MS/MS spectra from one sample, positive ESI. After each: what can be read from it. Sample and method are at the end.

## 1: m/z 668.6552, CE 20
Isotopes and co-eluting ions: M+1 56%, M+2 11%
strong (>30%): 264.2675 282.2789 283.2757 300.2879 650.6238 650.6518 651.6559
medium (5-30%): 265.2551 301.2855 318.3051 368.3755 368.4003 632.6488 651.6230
Ion formula C42H86NO4+; adduct and structure open. A better scan would help confirm this. Eluted at 6.1 min.

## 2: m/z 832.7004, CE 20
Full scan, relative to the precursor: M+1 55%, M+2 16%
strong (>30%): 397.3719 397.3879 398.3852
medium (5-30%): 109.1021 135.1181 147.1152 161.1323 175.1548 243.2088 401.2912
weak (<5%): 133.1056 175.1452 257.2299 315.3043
Ion formula C51H94NO7+; adduct and structure open. A better scan would help confirm this. Eluted at 6.1 min.

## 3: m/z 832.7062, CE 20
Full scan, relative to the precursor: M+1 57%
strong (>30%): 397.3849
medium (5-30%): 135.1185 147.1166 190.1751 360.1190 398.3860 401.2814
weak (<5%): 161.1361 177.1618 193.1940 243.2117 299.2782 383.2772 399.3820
[M+NH4]+ of C51H90O7; probably Sitoindoside I, CCCCCCCCCCCCCCCC(=O)OCC1OC(OC2CCC3(C)C(=CCC4C3CCC3(C)C(C(C)CCC(CC)C(C)C)CCC43)C2)C(O)C(O)C1O or a near isomer. Likely class: Steroids and steroid derivatives. A better scan would help confirm this. Estimated probability 0.75. Eluted at 6.2 min.
Peak formulas, by exact mass: m/z 399.3820 C25H51O3+; m/z 397.3849 C29H49+; m/z 243.2117 C18H27+; m/z 147.1166 C11H15+
Possible structures for C51H90O7 [M+NH4]+ (probability): Sitoindoside I, CCCCCCCCCCCCCCCC(=O)OCC1OC(OC2CCC3(C)C(=CCC4C3CCC3(C)C(C(C)CCC(CC)C(C)C)CCC43)C2)C(O)C(O)C1O, p=0.75; other, p=0.25

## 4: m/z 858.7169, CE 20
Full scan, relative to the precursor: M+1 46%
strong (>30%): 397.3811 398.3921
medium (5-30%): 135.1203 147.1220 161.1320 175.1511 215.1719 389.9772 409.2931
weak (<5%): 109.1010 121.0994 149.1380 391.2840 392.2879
[M+NH4]+ of C53H92O7; probably Sitoindoside II, CCCCCCCCC=CCCCCCCCC(=O)OCC1OC(OC2CCC3(C)C(=CCC4C3CCC3(C)C(C(C)CCC(CC)C(C)C)CCC43)C2)C(O)C(O)C1O or a near isomer. Likely class: Steroids and steroid derivatives. Estimated probability 0.74. Eluted at 6.2 min.
Peak formulas, by exact mass: m/z 409.2931 C24H41O5+; m/z 398.3921 C29H50+•; m/z 397.3811 C29H49+; m/z 161.1320 C12H17+
Possible structures for C53H92O7 [M+NH4]+ (probability): Sitoindoside II, CCCCCCCCC=CCCCCCCCC(=O)OCC1OC(OC2CCC3(C)C(=CCC4C3CCC3(C)C(C(C)CCC(CC)C(C)C)CCC43)C2)C(O)C(O)C1O, p=0.20; CCCCCCCCCC=CCCCCCCCC(=O)OCC1OC(OC2CCC3(C)C(=CCC4C3CCC3(C)C(C(C)CCC(C)C(C)C)CCC43)C2)C(O)C(O)C1O, p=0.05; other, p=0.75

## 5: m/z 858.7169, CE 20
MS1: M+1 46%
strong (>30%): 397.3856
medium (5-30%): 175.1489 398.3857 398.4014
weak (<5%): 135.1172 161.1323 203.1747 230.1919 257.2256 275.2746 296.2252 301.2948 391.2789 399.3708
Ion formula C53H96NO7+; adduct and structure open. A better scan would help confirm this. Eluted at 6.2 min.

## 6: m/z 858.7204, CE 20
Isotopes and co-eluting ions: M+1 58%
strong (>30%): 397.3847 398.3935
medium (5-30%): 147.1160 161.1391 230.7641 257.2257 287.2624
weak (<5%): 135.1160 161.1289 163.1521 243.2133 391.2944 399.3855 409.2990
Tentative composition C53H96NO7+. A better scan would help confirm this. Estimated probability 0.72. Eluted at 6.2 min.
Peak formulas, by exact mass: m/z 397.3847 C29H49+; m/z 257.2257 C19H29+; m/z 147.1160 C11H15+; m/z 135.1160 C10H15+
Possible structures for C53H92O7 [M+NH4]+ (probability): Sitoindoside II, CCCCCCCCC=CCCCCCCCC(=O)OCC1OC(OC2CCC3(C)C(=CCC4C3CCC3(C)C(C(C)CCC(CC)C(C)C)CCC43)C2)C(O)C(O)C1O, p=0.28; other, p=0.72

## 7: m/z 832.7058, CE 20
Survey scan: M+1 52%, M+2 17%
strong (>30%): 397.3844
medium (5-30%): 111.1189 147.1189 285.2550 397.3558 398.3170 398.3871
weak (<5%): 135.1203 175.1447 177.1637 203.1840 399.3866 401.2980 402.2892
[M+NH4]+ of C51H90O7; probably Sitoindoside I, CCCCCCCCCCCCCCCC(=O)OCC1OC(OC2CCC3(C)C(=CCC4C3CCC3(C)C(C(C)CCC(CC)C(C)C)CCC43)C2)C(O)C(O)C1O or a near isomer. Likely class: Steroids and steroid derivatives. A better scan would help confirm this. Estimated probability 0.78. Eluted at 6.2 min.
Peak formulas, by exact mass: m/z 397.3844 C29H49+; m/z 177.1637 C13H21+
Possible structures for C51H90O7 [M+NH4]+ (probability): Sitoindoside I, CCCCCCCCCCCCCCCC(=O)OCC1OC(OC2CCC3(C)C(=CCC4C3CCC3(C)C(C(C)CCC(CC)C(C)C)CCC43)C2)C(O)C(O)C1O, p=0.37; CCC(CCC(C)C1CCC2C3CC=C4CC(OC5OC(COC(=O)CCCCCCCCCCCCC(C)C)C(O)C(O)C5O)CCC4(C)C3CCC12C)C(C)C, p=0.09; CCCCCCCCCCCCCCCC(=O)OC1C(OC2CCC3(C)C(=CCC4C3CCC3(C)C(C(C)CCC(CC)C(C)C)CCC43)C2)OC(CO)C(O)C1O, p=0.07; CCCCCCCCCCCCCCCC(=O)OC1C(CO)OC(OC2CCC3(C)C(=CCC4C3CCC3(C)C(C(C)CCC(CC)C(C)C)CCC43)C2)C(O)C1O, p=0.05; other, p=0.42

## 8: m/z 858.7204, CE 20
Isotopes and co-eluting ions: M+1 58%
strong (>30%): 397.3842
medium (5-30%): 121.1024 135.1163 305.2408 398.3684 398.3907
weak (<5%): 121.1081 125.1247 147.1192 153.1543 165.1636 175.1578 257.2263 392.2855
C53H96NO7+; most likely C53H92O7 as [M+NH4]+. No structure assigned. Likely class: Steroids and steroid derivatives. Estimated probability 0.74. Eluted at 6.2 min.
Peak formulas, by exact mass: m/z 398.3907 C29H50+•; m/z 397.3842 C29H49+; m/z 257.2263 C19H29+; m/z 165.1636 C12H21+; m/z 135.1163 C10H15+
Possible structures for C53H92O7 [M+NH4]+ (probability): Sitoindoside II, CCCCCCCCC=CCCCCCCCC(=O)OCC1OC(OC2CCC3(C)C(=CCC4C3CCC3(C)C(C(C)CCC(CC)C(C)C)CCC43)C2)C(O)C(O)C1O, p=0.30; CCCCCCCCCCCCCCCCCCC(=O)OCC1OC(OC2CCC3(C)C(=CCC4C3CCC3(C)C(C(C)C=CC(C)C(C)C)CCC43)C2)C(O)C(O)C1O, p=0.04; CCCCCCCCCC=CCCCCCCCC(=O)OCC1OC(OC2CCC3(C)C(=CCC4C3CCC3(C)C(C(C)CCC(C)C(C)C)CCC43)C2)C(O)C(O)C1O, p=0.04; other, p=0.62

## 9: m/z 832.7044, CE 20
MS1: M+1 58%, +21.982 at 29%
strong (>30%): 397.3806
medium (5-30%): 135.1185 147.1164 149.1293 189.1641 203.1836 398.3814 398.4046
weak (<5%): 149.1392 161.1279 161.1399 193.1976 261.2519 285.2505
Tentative composition C51H94NO7+. A better scan would help confirm this. Eluted at 6.2 min.

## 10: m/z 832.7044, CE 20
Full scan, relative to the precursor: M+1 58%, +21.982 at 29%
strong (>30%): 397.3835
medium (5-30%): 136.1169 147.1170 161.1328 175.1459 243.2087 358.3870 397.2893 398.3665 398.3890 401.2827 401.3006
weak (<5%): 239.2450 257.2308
[M+NH4]+ of C51H90O7; probably Sitoindoside I, CCCCCCCCCCCCCCCC(=O)OCC1OC(OC2CCC3(C)C(=CCC4C3CCC3(C)C(C(C)CCC(CC)C(C)C)CCC43)C2)C(O)C(O)C1O or a near isomer. Likely class: Steroids and steroid derivatives. Estimated probability 0.74. Eluted at 6.3 min.
Peak formulas, by exact mass: m/z 401.2827 C29H37O+; m/z 397.3835 C29H49+; m/z 397.2893 C30H37+; m/z 161.1328 C12H17+; m/z 147.1170 C11H15+
Possible structures for C51H90O7 [M+NH4]+ (probability): Sitoindoside I, CCCCCCCCCCCCCCCC(=O)OCC1OC(OC2CCC3(C)C(=CCC4C3CCC3(C)C(C(C)CCC(CC)C(C)C)CCC43)C2)C(O)C(O)C1O, p=0.45; other, p=0.55

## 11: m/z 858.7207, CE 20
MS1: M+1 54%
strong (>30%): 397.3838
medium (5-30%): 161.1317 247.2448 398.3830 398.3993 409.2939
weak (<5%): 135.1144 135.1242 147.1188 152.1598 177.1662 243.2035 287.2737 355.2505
Tentatively Sitoindoside II, CCCCCCCCC=CCCCCCCCC(=O)OCC1OC(OC2CCC3(C)C(=CCC4C3CCC3(C)C(C(C)CCC(CC)C(C)C)CCC43)C2)C(O)C(O)C1O or a related isomer (C53H92O7, [M+NH4]+). Likely class: Steroids and steroid derivatives. Estimated probability 0.53. Eluted at 6.3 min.
Peak formulas, by exact mass: m/z 409.2939 C24H41O5+; m/z 398.3993 C25H52NO2+; m/z 397.3838 C29H49+; m/z 161.1317 C12H17+
Possible structures for C53H92O7 [M+NH4]+ (probability): Sitoindoside II, CCCCCCCCC=CCCCCCCCC(=O)OCC1OC(OC2CCC3(C)C(=CCC4C3CCC3(C)C(C(C)CCC(CC)C(C)C)CCC43)C2)C(O)C(O)C1O, p=0.53; other, p=0.47

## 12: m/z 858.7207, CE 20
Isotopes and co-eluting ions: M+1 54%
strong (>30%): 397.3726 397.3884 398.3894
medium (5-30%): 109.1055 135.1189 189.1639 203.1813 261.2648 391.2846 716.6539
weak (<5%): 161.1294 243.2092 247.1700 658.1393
Ion formula C53H96NO7+; adduct and structure open. A better scan would help confirm this. Eluted at 6.3 min.

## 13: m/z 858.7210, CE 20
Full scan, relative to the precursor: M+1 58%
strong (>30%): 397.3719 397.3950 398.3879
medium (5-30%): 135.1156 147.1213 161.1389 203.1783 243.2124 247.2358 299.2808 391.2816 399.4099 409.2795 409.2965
Tentative composition C53H96NO7+. A better scan would help confirm this. Eluted at 6.3 min.

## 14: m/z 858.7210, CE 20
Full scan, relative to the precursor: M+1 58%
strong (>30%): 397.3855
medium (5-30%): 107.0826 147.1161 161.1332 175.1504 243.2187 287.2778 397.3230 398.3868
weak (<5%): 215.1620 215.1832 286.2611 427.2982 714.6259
Ion formula C53H96NO7+; adduct and structure open. A better scan would help confirm this. Eluted at 6.3 min.

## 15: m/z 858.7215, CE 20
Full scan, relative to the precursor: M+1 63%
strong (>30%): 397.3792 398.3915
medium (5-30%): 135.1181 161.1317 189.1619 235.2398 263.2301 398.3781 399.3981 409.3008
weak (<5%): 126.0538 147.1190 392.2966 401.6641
Ion formula C53H96NO7+; adduct and structure open. A better scan would help confirm this. Eluted at 6.3 min.

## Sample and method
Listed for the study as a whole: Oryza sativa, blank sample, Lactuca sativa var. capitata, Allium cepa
MS platform: Waters Xevo G2 Q-Tof
Sample: organism: Musa x paradisiaca; tissue: fruit storage parenchyma(fruit flesh)
Dataset: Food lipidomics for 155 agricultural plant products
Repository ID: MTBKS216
